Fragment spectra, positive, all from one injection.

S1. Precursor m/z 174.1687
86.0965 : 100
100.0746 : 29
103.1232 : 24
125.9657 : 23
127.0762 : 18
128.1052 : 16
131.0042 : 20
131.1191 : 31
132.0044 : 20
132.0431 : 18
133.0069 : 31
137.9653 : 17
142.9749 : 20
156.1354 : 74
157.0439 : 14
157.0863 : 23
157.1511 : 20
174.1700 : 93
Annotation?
No confident match or formula. RT = 43 s

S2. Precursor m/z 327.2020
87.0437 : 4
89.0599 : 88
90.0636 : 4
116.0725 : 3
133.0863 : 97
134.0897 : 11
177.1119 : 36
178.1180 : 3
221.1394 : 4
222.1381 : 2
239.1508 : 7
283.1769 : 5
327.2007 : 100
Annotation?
Best structure, with high confidence: heptaethylene glycol, OCCOCCOCCOCCOCCOCCOCCO (C14H30O8, [M+H]+). Likely class: Organooxygen compounds. This scan alone may not settle the call. Confidence 0.92. RT = 141 s.
Peaks:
89.0599 C4H9O2+ (*CCOCCO)
177.1119 C8H17O4+ (*CCOCCOCCOCCO)
327.2007 C14H31O8+ (precursor)
Candidates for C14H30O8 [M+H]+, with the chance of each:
heptaethylene glycol, OCCOCCOCCOCCOCCOCCOCCO 92%
not listed 8%

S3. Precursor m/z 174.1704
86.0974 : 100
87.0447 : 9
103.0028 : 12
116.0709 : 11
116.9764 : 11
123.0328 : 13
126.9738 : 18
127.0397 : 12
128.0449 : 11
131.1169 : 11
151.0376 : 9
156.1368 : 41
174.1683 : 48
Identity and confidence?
No annotation. RT = 41 s

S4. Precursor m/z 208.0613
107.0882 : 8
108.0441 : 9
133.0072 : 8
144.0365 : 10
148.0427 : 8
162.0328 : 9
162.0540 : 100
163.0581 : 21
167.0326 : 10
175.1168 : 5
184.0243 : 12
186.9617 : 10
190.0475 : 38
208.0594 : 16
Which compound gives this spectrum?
Ion formula probably C10H10NO4+. This scan alone may not settle the call. Confidence 0.89. RT = 64 s.
Peaks:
108.0441 C6H6NO+
162.0540 C9H8NO2+
167.0326 C8H7O4+
208.0594 C10H10NO4+ (precursor)

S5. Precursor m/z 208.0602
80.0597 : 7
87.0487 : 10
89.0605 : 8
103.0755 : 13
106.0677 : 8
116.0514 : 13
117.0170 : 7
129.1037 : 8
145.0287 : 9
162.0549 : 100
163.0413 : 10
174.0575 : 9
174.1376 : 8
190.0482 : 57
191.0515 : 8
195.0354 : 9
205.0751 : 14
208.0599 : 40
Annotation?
Ion C10H10NO4+, likely [M+H]+ of C10H9NO4; structure open. Confidence 0.79. RT = 123 s.
Peaks:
145.0287 C9H5O2+
162.0549 C9H8NO2+
208.0599 C10H10NO4+ (precursor)

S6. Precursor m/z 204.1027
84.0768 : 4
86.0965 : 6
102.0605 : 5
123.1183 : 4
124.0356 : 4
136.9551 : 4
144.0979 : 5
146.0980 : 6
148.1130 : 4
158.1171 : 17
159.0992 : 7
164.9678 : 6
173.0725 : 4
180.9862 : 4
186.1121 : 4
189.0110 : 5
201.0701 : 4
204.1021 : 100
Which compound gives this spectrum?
Ion formula probably C12H14NO2+. This scan alone may not settle the call. RT = 37 s

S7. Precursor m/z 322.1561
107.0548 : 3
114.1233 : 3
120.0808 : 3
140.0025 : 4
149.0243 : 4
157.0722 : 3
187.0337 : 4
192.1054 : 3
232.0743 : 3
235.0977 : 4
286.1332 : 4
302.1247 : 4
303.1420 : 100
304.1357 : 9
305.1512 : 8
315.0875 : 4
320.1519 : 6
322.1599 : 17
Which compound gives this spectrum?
Ion formula probably C19H20N3O2+. This scan alone may not settle the call. RT = 121 s

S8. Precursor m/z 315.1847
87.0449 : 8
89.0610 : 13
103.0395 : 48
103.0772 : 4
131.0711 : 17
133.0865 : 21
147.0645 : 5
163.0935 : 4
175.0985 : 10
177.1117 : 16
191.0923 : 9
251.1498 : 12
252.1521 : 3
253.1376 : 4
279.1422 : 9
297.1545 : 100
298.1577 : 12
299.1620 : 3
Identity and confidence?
Likely magnesium adduct ion: MgC15H31O3S+. Confidence 0.50. RT = 132 s

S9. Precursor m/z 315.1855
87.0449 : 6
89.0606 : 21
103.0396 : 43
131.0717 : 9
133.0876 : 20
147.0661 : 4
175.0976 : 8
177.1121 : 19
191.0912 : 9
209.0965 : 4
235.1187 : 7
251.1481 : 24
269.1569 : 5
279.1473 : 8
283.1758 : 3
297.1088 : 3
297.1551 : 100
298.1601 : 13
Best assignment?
Likely magnesium adduct ion: MgC15H31O3S+. Confidence 0.50. RT = 131 s

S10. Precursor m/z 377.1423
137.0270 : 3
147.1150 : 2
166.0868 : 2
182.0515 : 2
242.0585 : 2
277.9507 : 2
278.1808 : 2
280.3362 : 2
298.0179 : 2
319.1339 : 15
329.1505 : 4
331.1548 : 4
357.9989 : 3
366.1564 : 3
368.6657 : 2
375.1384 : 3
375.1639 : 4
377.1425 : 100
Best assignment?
By mass alone: 166.0868 C9H12NO2+. RT = 145 s

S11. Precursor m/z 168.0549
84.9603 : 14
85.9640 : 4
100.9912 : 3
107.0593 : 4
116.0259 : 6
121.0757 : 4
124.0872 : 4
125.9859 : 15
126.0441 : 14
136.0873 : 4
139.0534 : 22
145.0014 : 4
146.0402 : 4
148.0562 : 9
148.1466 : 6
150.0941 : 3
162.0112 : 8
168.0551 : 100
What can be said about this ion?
Precursor loses C2H2O to 126.0441. RT = 132 s

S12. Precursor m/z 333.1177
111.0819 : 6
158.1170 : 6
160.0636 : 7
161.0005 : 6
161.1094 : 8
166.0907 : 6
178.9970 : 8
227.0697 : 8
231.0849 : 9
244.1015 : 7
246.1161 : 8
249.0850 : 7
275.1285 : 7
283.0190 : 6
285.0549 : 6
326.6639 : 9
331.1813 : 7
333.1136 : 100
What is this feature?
Ion formula probably C12H22NaO9+. This scan alone may not settle the call. RT = 128 s

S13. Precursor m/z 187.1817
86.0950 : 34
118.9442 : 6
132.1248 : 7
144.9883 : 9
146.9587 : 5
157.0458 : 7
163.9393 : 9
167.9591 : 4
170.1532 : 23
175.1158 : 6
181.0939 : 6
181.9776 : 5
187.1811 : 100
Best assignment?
Ion formula probably C10H23N2O+. This scan alone may not settle the call. RT = 110 s

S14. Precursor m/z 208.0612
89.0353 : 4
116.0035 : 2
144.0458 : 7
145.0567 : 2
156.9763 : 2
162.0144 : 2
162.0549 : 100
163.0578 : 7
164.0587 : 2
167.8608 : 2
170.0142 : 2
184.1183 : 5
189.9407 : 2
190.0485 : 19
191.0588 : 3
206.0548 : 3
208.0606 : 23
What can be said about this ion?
Ion C10H10NO4+, likely [M+H]+ of C10H9NO4; structure open. This scan alone may not settle the call. Confidence 0.91. RT = 125 s.
Peaks:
162.0549 C9H8NO2+
190.0485 C10H8NO3+

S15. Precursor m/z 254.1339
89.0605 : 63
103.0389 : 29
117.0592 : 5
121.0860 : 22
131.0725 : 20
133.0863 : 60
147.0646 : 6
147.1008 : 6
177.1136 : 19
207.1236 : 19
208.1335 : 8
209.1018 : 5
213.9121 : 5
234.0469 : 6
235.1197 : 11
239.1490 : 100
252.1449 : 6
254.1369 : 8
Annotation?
By mass alone: 121.0860 C5H13O3+, 103.0389 C4H7O3+. RT = 110 s

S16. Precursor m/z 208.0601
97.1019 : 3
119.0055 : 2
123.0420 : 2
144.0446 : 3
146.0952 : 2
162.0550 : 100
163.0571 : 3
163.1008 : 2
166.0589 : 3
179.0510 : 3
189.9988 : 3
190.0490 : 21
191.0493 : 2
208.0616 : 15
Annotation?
Ion C10H10NO4+, likely [M+H]+ of C10H9NO4; structure open. This scan alone may not settle the call. Confidence 0.92. RT = 124 s.
Peaks:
162.0550 C9H8NO2+
190.0490 C10H8NO3+
208.0616 C10H10NO4+ (precursor)

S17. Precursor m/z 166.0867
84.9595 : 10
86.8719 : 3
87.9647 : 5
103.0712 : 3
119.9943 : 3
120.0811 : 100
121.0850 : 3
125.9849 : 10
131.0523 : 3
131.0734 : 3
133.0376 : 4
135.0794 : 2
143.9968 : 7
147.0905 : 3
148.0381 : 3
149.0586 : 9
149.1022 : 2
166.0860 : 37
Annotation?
[M+H]+ of C9H11NO2, probably Phenylalanine, NC(Cc1ccccc1)C(=O)O. Likely class: Carboxylic acids and derivatives. This scan alone may not settle the call. Confidence 0.81. RT = 38 s.
Peaks:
120.0811 C8H10N+ phenylalanine immonium
149.0586 C9H9O2+
166.0860 C9H12NO2+ (precursor)
Candidates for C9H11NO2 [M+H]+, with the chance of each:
Phenylalanine, NC(Cc1ccccc1)C(=O)O 81%
not listed 19%

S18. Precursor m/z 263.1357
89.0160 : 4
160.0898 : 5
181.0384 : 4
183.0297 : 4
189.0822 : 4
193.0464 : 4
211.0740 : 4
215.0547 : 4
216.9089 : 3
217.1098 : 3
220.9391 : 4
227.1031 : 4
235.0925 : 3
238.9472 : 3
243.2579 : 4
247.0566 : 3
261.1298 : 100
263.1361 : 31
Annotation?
Ion formula probably C12H20N2NaO3+. This ion alone may not settle the call. RT = 111 s

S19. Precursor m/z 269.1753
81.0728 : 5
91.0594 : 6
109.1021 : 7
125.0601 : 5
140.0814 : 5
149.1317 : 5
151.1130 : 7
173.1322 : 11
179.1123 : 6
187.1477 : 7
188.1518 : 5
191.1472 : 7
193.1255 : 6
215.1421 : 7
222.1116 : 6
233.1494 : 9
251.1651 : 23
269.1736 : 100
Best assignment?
The ion is C15H25O4+. RT = 147 s

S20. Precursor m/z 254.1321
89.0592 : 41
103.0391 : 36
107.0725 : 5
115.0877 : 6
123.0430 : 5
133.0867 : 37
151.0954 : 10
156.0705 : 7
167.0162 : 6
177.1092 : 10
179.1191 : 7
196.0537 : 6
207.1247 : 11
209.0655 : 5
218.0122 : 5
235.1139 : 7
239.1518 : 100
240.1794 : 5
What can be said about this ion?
No confident match or formula. RT = 109 s

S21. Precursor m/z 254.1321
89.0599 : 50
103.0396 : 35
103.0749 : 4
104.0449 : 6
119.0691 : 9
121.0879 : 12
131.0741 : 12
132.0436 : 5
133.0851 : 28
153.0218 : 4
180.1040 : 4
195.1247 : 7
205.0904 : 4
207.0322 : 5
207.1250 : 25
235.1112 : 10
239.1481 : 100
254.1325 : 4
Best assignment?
By mass alone: 119.0691 C5H11O3+. RT = 112 s

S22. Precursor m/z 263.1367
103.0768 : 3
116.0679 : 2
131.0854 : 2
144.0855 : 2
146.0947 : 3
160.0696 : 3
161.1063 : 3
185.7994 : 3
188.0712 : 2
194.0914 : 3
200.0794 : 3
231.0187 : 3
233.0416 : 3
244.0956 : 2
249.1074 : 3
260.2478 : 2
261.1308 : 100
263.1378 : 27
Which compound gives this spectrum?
Ion formula probably C12H20N2NaO3+. This ion alone may not settle the call. RT = 112 s

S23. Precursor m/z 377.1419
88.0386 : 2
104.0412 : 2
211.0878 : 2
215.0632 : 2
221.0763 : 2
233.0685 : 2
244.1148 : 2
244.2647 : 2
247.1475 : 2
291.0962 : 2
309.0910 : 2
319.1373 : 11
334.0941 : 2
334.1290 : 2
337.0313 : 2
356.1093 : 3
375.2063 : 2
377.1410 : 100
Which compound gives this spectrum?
Ion formula probably C14H26NaO10+. This scan alone may not settle the call. RT = 144 s

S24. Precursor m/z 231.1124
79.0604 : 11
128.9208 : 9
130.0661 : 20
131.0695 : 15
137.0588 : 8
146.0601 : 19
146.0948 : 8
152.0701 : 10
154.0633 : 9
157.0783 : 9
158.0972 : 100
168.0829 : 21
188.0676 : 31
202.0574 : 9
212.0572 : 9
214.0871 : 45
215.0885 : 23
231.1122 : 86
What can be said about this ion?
Ion C13H15N2O2+, likely [M+H]+ of C13H14N2O2; structure open. RT = 130 s

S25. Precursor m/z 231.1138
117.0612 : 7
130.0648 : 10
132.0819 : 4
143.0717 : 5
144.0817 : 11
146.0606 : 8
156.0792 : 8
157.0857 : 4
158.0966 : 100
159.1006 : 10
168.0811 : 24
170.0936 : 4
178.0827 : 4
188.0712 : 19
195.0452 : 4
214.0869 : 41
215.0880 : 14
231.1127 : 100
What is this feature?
[M+H]+ of C13H14N2O2, probably Tetrahydroharman-3-carboxylic acid, CC1NC(C(=O)O)Cc2c1[nH]c1ccccc21. Likely class: Harmala alkaloids. Confidence 0.81. RT = 132 s.
Peaks:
130.0648 C9H8N+ indolylmethyl (quinolinium)
146.0606 C9H8NO+
158.0966 C11H12N+
168.0811 C12H10N+
188.0712 C11H10NO2+
214.0869 C13H12NO2+
231.1127 C13H15N2O2+ (precursor)
Candidates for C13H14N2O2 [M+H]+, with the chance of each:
Tetrahydroharman-3-carboxylic acid, CC1NC(C(=O)O)Cc2c1[nH]c1ccccc21 81%
not listed 19%

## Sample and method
Organism: Homo sapiens
Mass spectrometer: maXis impact HD
Extract: 90% ethanol-water
Method: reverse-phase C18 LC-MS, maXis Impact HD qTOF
Material: stool (fecal swab)
Study: American Gut Phase 1 - Metabolomics
Keywords: human, stool, fecal, metabolome
Repository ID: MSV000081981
